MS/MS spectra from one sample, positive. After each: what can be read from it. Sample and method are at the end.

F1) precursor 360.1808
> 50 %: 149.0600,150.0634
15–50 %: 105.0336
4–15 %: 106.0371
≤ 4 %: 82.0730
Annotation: Tentative composition C20H26NO5+. (p = 0.53). tR 5.0 min.

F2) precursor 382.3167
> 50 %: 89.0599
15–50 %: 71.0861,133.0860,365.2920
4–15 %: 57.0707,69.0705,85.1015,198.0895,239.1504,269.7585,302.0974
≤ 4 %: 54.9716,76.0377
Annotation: Tentatively 3,6,9,12,15-Pentaoxatetracosan-1-ol, CCCCCCCCCOCCOCCOCCOCCOCCO or a related isomer (C19H40O6, [M+NH4]+). Class: Organooxygen compounds. (p = 0.51). tR 5.0 min.
Candidates for C19H40O6 [M+NH4]+, with the chance of each: 3,6,9,12,15-Pentaoxatetracosan-1-ol, CCCCCCCCCOCCOCCOCCOCCOCCO (0.37); CCC(C)CCCCCOCCOCCOCCOCCOCCO (0.07); CCCCCCC(C)COCCOCCOCCOCCOCCO (0.07); CCCC(C)CCCCOCCOCCOCCOCCOCCO (0.05); CCCCCC(C)CCOCCOCCOCCOCCOCCO (0.05); not listed (0.39)

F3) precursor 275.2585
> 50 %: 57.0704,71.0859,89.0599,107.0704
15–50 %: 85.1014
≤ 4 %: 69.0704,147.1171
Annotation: Tentatively 2-(2-dodecoxyethoxy)ethanol, CCCCCCCCCCCCOCCOCCO or a related isomer (C16H34O3, [M+H]+). Class: Organooxygen compounds. (p = 0.51). tR 5.0 min.
Candidates for C16H34O3 [M+H]+, with the chance of each: 2-(2-dodecoxyethoxy)ethanol, CCCCCCCCCCCCOCCOCCO (0.45); not listed (0.55)

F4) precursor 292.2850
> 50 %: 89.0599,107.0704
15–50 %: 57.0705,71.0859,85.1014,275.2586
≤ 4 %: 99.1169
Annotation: Tentatively 2-(2-dodecoxyethoxy)ethanol, CCCCCCCCCCCCOCCOCCO or a related isomer (C16H34O3, [M+NH4]+). Class: Organooxygen compounds. (p = 0.57). tR 5.0 min.
Candidates for C16H34O3 [M+NH4]+, with the chance of each: 2-(2-dodecoxyethoxy)ethanol, CCCCCCCCCCCCOCCOCCO (0.57); not listed (0.43)

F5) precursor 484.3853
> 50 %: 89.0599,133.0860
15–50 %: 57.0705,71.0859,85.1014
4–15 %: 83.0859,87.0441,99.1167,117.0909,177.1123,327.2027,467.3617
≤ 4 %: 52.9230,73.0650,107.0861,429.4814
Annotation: Tentatively CCCCCCCCCCOCCOCCOCCOCCOCCOCCOCCO or a related isomer (C24H50O8, [M+NH4]+). Class: Organooxygen compounds. (p = 0.67). tR 5.0 min.
Candidates for C24H50O8 [M+NH4]+, with the chance of each: CCCCCCCCCCOCCOCCOCCOCCOCCOCCOCCO (0.67); not listed (0.33)

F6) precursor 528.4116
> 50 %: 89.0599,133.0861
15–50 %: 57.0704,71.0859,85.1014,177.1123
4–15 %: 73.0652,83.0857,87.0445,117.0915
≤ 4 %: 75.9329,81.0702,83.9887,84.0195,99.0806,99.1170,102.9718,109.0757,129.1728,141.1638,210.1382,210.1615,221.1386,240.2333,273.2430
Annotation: [M+NH4]+ of C26H54O9; probably CCCCCCCCCCOCCOCCOCCOCCOCCOCCOCCOCCO or a near isomer. Class: Organooxygen compounds. (p = 0.71). tR 5.0 min.
Candidates for C26H54O9 [M+NH4]+, with the chance of each: CCCCCCCCCCOCCOCCOCCOCCOCCOCCOCCOCCO (0.71); not listed (0.29)

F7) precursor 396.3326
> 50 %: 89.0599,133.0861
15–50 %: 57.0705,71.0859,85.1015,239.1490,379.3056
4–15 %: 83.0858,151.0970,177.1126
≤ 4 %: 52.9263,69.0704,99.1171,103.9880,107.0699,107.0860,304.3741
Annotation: Tentatively 2-[2-[2-[2-(2-decoxyethoxy)ethoxy]ethoxy]ethoxy]ethanol, CCCCCCCCCCOCCOCCOCCOCCOCCO or a related isomer (C20H42O6, [M+NH4]+). Class: Organooxygen compounds. (p = 0.52). tR 5.0 min.
Candidates for C20H42O6 [M+NH4]+, with the chance of each: 2-[2-[2-[2-(2-decoxyethoxy)ethoxy]ethoxy]ethoxy]ethanol, CCCCCCCCCCOCCOCCOCCOCCOCCO (0.52); CCCCC(C)CCCCOCCOCCOCCOCCOCCO (0.06); CCCCCCC(C)CCOCCOCCOCCOCCOCCO (0.05); CC(C)CCCCCCCOCCOCCOCCOCCOCCO (0.04); CCCCCC(C)CCCOCCOCCOCCOCCOCCO (0.04); not listed (0.29)

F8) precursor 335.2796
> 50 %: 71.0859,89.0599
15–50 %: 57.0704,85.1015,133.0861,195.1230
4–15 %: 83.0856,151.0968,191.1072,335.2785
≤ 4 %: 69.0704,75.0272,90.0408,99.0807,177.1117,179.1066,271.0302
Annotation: Tentatively 2-[2-[2-(2-decoxyethoxy)ethoxy]ethoxy]ethanol, CCCCCCCCCCOCCOCCOCCOCCO or a related isomer (C18H38O5, [M+H]+). Class: Organooxygen compounds. (p = 0.69). tR 5.0 min.
Candidates for C18H38O5 [M+H]+, with the chance of each: 2-[2-[2-(2-decoxyethoxy)ethoxy]ethoxy]ethanol, CCCCCCCCCCOCCOCCOCCOCCO (0.69); not listed (0.31)

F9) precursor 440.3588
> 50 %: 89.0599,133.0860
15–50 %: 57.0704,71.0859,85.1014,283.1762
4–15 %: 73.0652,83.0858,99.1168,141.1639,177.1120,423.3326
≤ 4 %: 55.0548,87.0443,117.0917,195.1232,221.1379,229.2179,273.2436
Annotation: Tentatively CCCCCCCCCCOCCOCCOCCOCCOCCOCCO or a related isomer (C22H46O7, [M+NH4]+). Class: Organooxygen compounds. (p = 0.64). tR 5.0 min.
Candidates for C22H46O7 [M+NH4]+, with the chance of each: CCCCCCCCCCOCCOCCOCCOCCOCCOCCO (0.64); CC(C)CCCCCCCOCCOCCOCCOCCOCCOCCO (0.06); not listed (0.30)

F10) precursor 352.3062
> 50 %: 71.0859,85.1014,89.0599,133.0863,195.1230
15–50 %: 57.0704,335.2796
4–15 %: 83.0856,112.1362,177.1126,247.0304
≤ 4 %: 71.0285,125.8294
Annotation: Tentatively 2-[2-[2-(2-decoxyethoxy)ethoxy]ethoxy]ethanol, CCCCCCCCCCOCCOCCOCCOCCO or a related isomer (C18H38O5, [M+NH4]+). Class: Organooxygen compounds. (p = 0.61). tR 5.1 min.
Candidates for C18H38O5 [M+NH4]+, with the chance of each: 2-[2-[2-(2-decoxyethoxy)ethoxy]ethoxy]ethanol, CCCCCCCCCCOCCOCCOCCOCCO (0.61); 2-[2-[2-[2-(8-methylnonoxy)ethoxy]ethoxy]ethoxy]ethanol, CC(C)CCCCCCCOCCOCCOCCOCCO (0.07); not listed (0.32)

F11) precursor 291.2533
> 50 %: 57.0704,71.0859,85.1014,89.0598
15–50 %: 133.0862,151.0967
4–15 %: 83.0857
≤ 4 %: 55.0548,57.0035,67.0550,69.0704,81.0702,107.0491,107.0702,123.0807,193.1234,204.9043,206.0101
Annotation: Tentatively 2-[2-(2-decoxyethoxy)ethoxy]ethanol, CCCCCCCCCCOCCOCCOCCO or a related isomer (C16H34O4, [M+H]+). Class: Organooxygen compounds. (p = 0.53). tR 5.1 min.
Candidates for C16H34O4 [M+H]+, with the chance of each: 2-[2-(2-decoxyethoxy)ethoxy]ethanol, CCCCCCCCCCOCCOCCOCCO (0.53); 2-[2-(2-decan-2-yloxyethoxy)ethoxy]ethanol, CCCCCCCCC(C)OCCOCCOCCO (0.04); not listed (0.43)

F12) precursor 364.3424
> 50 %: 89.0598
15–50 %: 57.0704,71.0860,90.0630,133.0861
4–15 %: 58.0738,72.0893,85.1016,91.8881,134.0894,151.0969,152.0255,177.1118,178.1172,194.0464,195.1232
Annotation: Tentatively 2-[2-(2-tetradecoxyethoxy)ethoxy]ethanol, CCCCCCCCCCCCCCOCCOCCOCCO or a related isomer (C20H42O4, [M+NH4]+). Class: Organooxygen compounds. (p = 0.54). tR 5.1 min.
Candidates for C20H42O4 [M+NH4]+, with the chance of each: 2-[2-(2-tetradecoxyethoxy)ethoxy]ethanol, CCCCCCCCCCCCCCOCCOCCOCCO (0.54); not listed (0.46)

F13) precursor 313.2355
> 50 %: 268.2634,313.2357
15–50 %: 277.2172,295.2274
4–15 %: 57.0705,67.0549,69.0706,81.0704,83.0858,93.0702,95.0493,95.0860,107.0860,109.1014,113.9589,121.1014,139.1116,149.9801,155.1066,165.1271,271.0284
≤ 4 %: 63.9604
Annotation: Ion formula C16H34NaO4+; adduct and structure open. This ion alone may not settle the call. tR 5.1 min.

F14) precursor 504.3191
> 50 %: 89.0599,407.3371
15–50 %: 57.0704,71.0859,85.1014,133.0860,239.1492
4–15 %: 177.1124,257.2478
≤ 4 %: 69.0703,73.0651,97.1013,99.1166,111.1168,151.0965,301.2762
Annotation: [M+NH4]+ of C22H46O9S; probably C12-alkyl-5-ethoxy-sulfate, CCCCCCCCCCCCOCCOCCOCCOCCOCCOS(=O)(=O)O or a near isomer. Class: Organic sulfuric acids and derivatives. (p = 0.73). tR 5.1 min.
Candidates for C22H46O9S [M+NH4]+, with the chance of each: C12-alkyl-5-ethoxy-sulfate, CCCCCCCCCCCCOCCOCCOCCOCCOCCOS(=O)(=O)O (0.73); not listed (0.27)

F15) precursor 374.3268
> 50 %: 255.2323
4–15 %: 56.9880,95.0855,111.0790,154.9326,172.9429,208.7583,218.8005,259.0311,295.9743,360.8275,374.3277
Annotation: Tentative composition C21H44NO4+. (p = 0.70). tR 5.2 min.

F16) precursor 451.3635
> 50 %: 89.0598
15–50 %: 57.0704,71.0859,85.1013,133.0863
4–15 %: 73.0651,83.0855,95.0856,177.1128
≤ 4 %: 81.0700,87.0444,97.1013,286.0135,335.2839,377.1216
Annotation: Tentatively Hexaethylene glycol monododecyl ether, CCCCCCCCCCCCOCCOCCOCCOCCOCCOCCO or a related isomer (C24H50O7, [M+H]+). Class: Organooxygen compounds. (p = 0.56). tR 5.2 min.
Candidates for C24H50O7 [M+H]+, with the chance of each: Hexaethylene glycol monododecyl ether, CCCCCCCCCCCCOCCOCCOCCOCCOCCOCCO (0.56); not listed (0.44)

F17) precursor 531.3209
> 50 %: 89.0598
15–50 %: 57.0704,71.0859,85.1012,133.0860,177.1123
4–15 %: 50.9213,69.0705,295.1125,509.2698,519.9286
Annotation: [M+H]+ of C24H50O10S; probably CCCCCCCCCCCCOCCOCCOCCOCCOCCOCCOS(=O)(=O)O or a near isomer. Class: Organic sulfuric acids and derivatives. (p = 0.71). tR 5.2 min.
Candidates for C24H50O10S [M+H]+, with the chance of each: CCCCCCCCCCCCOCCOCCOCCOCCOCCOCCOS(=O)(=O)O (0.71); not listed (0.29)

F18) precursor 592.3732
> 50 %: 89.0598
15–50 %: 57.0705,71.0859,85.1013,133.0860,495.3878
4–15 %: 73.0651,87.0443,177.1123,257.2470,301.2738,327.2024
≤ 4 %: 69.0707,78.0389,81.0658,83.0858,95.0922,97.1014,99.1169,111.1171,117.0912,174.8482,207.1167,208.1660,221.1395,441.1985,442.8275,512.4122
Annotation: Tentatively CCCCCCCCCCCCOCCOCCOCCOCCOCCOCCOCCOS(=O)(=O)O or a related isomer (C26H54O11S, [M+NH4]+). Class: Organic sulfuric acids and derivatives. (p = 0.63). tR 5.2 min.
Candidates for C26H54O11S [M+NH4]+, with the chance of each: CCCCCCCCCCCCOCCOCCOCCOCCOCCOCCOCCOS(=O)(=O)O (0.63); not listed (0.37)

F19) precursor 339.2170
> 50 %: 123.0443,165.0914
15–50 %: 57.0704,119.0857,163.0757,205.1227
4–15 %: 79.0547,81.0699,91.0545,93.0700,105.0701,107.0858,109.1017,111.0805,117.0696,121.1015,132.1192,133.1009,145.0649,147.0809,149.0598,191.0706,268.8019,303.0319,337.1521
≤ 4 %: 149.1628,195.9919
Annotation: Likely formula C19H30O5 ([M+H]+, ion C19H31O5+). (p = 0.84). tR 5.2 min.

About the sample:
Sample origin: Homo sapiens
Acquired on: Q Exactive
Material: skin swab
Dataset: Pharm vs Control Skin study
Keywords: Skin, Metabolomics, Drugs
Accession: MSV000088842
